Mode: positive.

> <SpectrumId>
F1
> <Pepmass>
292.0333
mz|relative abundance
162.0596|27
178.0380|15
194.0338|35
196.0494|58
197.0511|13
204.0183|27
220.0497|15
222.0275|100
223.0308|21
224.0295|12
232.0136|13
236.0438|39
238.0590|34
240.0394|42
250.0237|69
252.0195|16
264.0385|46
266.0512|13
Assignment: Probably not a sample metabolite as such: calcium adduct ion, CaC12H14NO3S+. Confidence 0.84. RT = 0.6 min

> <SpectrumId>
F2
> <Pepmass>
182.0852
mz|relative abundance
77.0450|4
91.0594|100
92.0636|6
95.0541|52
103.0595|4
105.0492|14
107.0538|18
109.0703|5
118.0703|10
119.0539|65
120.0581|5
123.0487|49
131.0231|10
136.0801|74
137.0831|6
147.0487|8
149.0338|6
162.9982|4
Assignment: Mass differences fit CH2O2 to 136.0801, C2H5NO2 to 107.0538. Ranked ion formulas (unconfirmed): C6H16NO3S+ 0.86. The first would be C6H15NO3S as [M+H]+. Assuming C6H16NO3S+: main product ions: 147.0487 C6H11O2S+, 136.0801 C5H14NOS+, 123.0487 C4H11O2S+, 119.0539 C5H11OS+, 118.0703 C5H12NS+, 107.0538 C4H11OS+, 91.0594 C4H11S+. RT = 0.4 min

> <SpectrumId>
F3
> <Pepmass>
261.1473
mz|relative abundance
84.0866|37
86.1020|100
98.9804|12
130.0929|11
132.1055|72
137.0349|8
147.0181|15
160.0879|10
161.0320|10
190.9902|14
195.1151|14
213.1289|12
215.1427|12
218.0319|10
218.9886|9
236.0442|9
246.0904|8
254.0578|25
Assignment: Best ion formula, uncertain: C11H21N2O5+. This scan alone may not settle the call. Some main peaks are unassigned, so the spectrum may be mixed. RT = 0.6 min

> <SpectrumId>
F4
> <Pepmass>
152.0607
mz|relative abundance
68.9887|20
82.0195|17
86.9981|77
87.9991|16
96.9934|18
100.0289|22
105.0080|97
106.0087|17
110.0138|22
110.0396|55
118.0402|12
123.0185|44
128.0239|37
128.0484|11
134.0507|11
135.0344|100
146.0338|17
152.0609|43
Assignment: Mass differences fit NH3 to 135.0344, H2O to 134.0507, C3H6 to 110.0138. RT = 0.4 min

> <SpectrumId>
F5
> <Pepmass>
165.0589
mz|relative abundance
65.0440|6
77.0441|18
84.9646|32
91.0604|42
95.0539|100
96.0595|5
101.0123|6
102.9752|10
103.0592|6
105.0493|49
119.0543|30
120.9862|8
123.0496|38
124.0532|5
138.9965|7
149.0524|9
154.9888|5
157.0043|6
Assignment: Reads as inorganic or metal-containing ion. This scan alone may not settle the call. Confidence 0.72. RT = 0.5 min

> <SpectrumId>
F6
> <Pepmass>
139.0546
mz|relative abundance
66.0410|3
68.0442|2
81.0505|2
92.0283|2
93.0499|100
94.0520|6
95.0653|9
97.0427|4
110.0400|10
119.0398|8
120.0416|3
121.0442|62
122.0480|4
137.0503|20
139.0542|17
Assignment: Mass differences fit H2O to 121.0442, CH2O2 to 93.0499. Ranked ion formulas (unconfirmed): C3H11N2O2S+ 0.39. RT = 0.4 min

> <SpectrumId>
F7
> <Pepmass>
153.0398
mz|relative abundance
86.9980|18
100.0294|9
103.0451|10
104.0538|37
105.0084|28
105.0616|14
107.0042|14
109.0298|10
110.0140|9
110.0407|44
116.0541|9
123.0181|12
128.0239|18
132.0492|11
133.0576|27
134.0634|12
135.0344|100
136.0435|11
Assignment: Unknown. RT = 0.6 min

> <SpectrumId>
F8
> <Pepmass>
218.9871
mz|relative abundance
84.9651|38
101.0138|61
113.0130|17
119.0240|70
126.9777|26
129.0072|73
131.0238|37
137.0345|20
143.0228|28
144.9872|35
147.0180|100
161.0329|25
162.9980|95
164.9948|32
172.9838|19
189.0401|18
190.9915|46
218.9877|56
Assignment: Mass differences fit CO to 190.9915, C2H2O3 to 144.9872. RT = 0.3 min

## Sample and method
Sample origin: Mus musculus
Acquired on: impact
Method: LC-MS C18 positive ESI, maXis Impact
Infection phase: post
Time: day 21 post-infection
Extract: 50% methanol
Latitude and longitude as deposited: 32.84 N, 117.26 W
Health: healthy
Material: feces
Treatment: uninfected control
